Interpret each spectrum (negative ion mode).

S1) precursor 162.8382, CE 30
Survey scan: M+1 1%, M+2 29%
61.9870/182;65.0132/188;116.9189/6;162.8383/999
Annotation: Likely inorganic or metal-containing ion. This scan alone may not settle the call. Confidence 0.78. Eluted at 1.0 min.

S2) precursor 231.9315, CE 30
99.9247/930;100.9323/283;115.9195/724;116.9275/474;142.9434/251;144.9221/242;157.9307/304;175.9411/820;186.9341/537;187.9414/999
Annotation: Likely inorganic or metal-containing ion. Confidence 0.80. Eluted at 1.0 min.

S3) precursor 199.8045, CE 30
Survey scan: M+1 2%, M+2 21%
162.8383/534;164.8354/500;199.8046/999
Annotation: Likely inorganic or metal-containing ion. This scan alone may not settle the call. Confidence 0.78. Eluted at 1.0 min.

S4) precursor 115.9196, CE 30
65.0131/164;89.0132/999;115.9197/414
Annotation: Likely inorganic or metal-containing ion. This scan alone may not settle the call. Confidence 0.75. Eluted at 1.0 min.

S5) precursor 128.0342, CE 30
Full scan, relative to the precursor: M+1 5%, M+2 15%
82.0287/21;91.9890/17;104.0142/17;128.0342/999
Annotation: Tentative composition C5H6NO3-. Confidence 0.51. Eluted at 1.0 min.
Peak formulas, by exact mass: 82.0287: C4H4NO- (CH2O2 lost); 128.0342: C5H6NO3- precursor

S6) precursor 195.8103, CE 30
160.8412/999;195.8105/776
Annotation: Likely inorganic or metal-containing ion. Confidence 0.80. Eluted at 1.0 min.

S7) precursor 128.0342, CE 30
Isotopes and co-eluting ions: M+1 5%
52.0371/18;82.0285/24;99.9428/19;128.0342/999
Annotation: Tentative composition C5H6NO3-. Eluted at 1.1 min.

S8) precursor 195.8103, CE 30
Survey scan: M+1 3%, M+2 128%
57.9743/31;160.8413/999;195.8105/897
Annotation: Likely inorganic or metal-containing ion. This scan alone may not settle the call. Confidence 0.78. Eluted at 1.1 min.

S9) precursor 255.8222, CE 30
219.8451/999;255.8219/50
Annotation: Likely inorganic or metal-containing ion. This scan alone may not settle the call. Confidence 0.78. Eluted at 1.1 min.

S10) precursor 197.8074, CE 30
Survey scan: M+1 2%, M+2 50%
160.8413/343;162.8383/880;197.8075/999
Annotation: Likely inorganic or metal-containing ion. This scan alone may not settle the call. Confidence 0.78. Eluted at 1.1 min.

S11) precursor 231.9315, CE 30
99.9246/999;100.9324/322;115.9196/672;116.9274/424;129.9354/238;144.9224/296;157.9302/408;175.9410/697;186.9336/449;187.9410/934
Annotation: Likely inorganic or metal-containing ion. Confidence 0.80. Eluted at 1.1 min.

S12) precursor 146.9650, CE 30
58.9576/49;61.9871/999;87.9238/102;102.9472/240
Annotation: Likely inorganic or metal-containing ion. This scan alone may not settle the call. Confidence 0.77. Eluted at 1.1 min.

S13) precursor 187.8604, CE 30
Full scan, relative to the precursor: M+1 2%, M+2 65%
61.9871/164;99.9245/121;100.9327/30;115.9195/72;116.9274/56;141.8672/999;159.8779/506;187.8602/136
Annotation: Likely inorganic or metal-containing ion. Confidence 0.80. Eluted at 1.1 min.

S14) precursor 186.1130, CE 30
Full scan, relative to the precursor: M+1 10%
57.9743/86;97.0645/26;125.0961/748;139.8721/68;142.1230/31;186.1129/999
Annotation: Tentatively 9-amino-9-oxononanoic acid, NC(=O)CCCCCCCC(=O)O (C9H17NO3, [M-H]-). Confidence 0.59. Eluted at 1.1 min.
Peak formulas, by exact mass: 125.0961: C8H13O- (CH3NO2 lost); 142.1230: C8H16NO- (CO2 lost); 186.1129: C9H16NO3- precursor
Ranked candidates for C9H17NO3 [M-H]-: 9-amino-9-oxononanoic acid, NC(=O)CCCCCCCC(=O)O 59%; 3-(2-amino-2-oxoethyl)-5-methylhexanoic acid, CC(C)CC(CC(N)=O)CC(=O)O 4%; other 37%

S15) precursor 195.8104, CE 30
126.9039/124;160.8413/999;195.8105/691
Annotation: Likely inorganic or metal-containing ion. This scan alone may not settle the call. Confidence 0.78. Eluted at 1.2 min.

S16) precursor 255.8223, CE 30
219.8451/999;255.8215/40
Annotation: Likely inorganic or metal-containing ion. This scan alone may not settle the call. Confidence 0.78. Eluted at 1.2 min.

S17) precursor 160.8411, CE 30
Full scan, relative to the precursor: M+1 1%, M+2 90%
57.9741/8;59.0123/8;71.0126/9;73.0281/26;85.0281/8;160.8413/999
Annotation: Likely inorganic or metal-containing ion. This scan alone may not settle the call. Confidence 0.76. Eluted at 1.2 min.

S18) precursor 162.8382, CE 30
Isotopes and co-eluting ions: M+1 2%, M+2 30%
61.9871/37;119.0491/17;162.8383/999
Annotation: Likely inorganic or metal-containing ion. This scan alone may not settle the call. Confidence 0.78. Eluted at 1.2 min.

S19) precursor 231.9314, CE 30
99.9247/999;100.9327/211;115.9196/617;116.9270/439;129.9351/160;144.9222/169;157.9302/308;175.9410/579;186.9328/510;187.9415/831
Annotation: Likely inorganic or metal-containing ion. Confidence 0.80. Eluted at 1.2 min.

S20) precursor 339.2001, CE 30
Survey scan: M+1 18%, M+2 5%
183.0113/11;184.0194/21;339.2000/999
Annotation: Likely formula C19H32O3S ([M-H]-, ion C19H31O3S-). Confidence 0.87. Eluted at 1.2 min.
Peak formulas, by exact mass: 183.0113: C8H7O3S-; 339.2000: C19H31O3S- precursor

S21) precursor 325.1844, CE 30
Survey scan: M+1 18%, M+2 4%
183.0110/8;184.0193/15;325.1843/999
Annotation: [M-H]- of C18H30O3S; a weak lead is 4-dodecan-2-ylbenzenesulfonic acid, CCCCCCCCCCC(C)c1ccc(S(=O)(=O)O)cc1 or something close to it. Confidence 0.52. Eluted at 1.3 min.
Peak formulas, by exact mass: 183.0110: C8H7O3S-; 325.1843: C18H29O3S- precursor
Ranked candidates for C18H30O3S [M-H]-: 4-dodecan-2-ylbenzenesulfonic acid, CCCCCCCCCCC(C)c1ccc(S(=O)(=O)O)cc1 38%; 4-dodecan-3-ylbenzenesulfonic acid, CCCCCCCCCC(CC)c1ccc(S(=O)(=O)O)cc1 10%; other 52%

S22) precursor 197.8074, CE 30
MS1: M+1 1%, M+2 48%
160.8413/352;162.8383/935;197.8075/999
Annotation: Likely inorganic or metal-containing ion. This scan alone may not settle the call. Confidence 0.78. Eluted at 1.3 min.

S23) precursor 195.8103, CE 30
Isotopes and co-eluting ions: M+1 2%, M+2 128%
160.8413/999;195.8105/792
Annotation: Likely inorganic or metal-containing ion. Confidence 0.80. Eluted at 1.3 min.

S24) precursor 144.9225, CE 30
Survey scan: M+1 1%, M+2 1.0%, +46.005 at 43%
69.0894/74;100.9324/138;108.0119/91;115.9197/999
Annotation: Likely inorganic or metal-containing ion. Confidence 0.65. Eluted at 1.3 min.

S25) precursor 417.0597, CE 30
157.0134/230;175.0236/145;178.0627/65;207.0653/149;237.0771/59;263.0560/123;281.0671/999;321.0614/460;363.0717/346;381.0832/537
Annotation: Composition C17H18ClO10-; not identified further. This ion alone may not settle the call. Eluted at 1.4 min.

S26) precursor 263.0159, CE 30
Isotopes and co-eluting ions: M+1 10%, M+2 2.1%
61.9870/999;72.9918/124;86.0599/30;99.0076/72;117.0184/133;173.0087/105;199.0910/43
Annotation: Likely inorganic or metal-containing ion. This scan alone may not settle the call. Confidence 0.78. Eluted at 1.4 min.

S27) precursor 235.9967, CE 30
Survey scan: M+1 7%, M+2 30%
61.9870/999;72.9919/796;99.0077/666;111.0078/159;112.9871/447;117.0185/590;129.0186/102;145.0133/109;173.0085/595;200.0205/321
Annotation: Tentative composition C7H7ClNO6-. Confidence 0.66. Eluted at 1.4 min.
Peak formulas, by exact mass: 72.9919: C2HO3-; 99.0077: C4H3O3-; 111.0078: C5H3O3-; 112.9871: C4HO4-; 117.0185: C4H5O4-; 129.0186: C5H5O4-; 145.0133: C5H5O5- (C2H2ClNO lost); 173.0085: C6H5O6- (CH2ClN lost)

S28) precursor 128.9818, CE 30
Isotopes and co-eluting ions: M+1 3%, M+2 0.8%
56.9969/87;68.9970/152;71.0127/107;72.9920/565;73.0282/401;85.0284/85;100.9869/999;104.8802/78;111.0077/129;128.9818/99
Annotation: Tentative composition C4HO5-. Confidence 0.89. Eluted at 1.4 min.
Peak formulas, by exact mass: 56.9969: C2HO2- (C2O3 lost); 72.9920: C2HO3- (C2O2 lost); 100.9869: C3HO4- (CO lost); 128.9818: C4HO5- precursor

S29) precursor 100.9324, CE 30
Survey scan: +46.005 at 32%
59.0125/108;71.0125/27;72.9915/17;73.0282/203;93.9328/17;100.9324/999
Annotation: Unknown. Eluted at 1.4 min.

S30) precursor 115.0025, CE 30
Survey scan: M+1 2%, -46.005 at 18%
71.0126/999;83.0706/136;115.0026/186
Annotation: Composition C4H3O4-; not identified further. This scan alone may not settle the call. Confidence 0.98. Eluted at 1.4 min.
Peak formulas, by exact mass: 71.0126: C3H3O2- (CO2 lost); 115.0026: C4H3O4- precursor

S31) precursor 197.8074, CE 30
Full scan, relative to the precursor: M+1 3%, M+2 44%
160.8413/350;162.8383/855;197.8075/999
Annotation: Likely inorganic or metal-containing ion. This scan alone may not settle the call. Confidence 0.78. Eluted at 1.5 min.

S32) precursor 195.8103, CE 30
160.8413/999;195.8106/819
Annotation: Likely inorganic or metal-containing ion. Confidence 0.80. Eluted at 1.5 min.

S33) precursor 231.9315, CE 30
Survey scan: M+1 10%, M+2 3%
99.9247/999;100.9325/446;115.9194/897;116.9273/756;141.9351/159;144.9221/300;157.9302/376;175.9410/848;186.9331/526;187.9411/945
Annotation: Likely inorganic or metal-containing ion. Confidence 0.80. Eluted at 1.5 min.

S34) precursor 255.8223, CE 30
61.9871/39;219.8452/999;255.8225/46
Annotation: Likely inorganic or metal-containing ion. This scan alone may not settle the call. Confidence 0.78. Eluted at 1.5 min.

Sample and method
Sample origin: Arabidopsis thaliana
MS platform: Thermo Q Exactive HF hybrid Orbitrap
Material: plant tissue
Method: HILIC amide, negative mode
Project: Arabidopsis Nit1 knockout metabolomics
Repository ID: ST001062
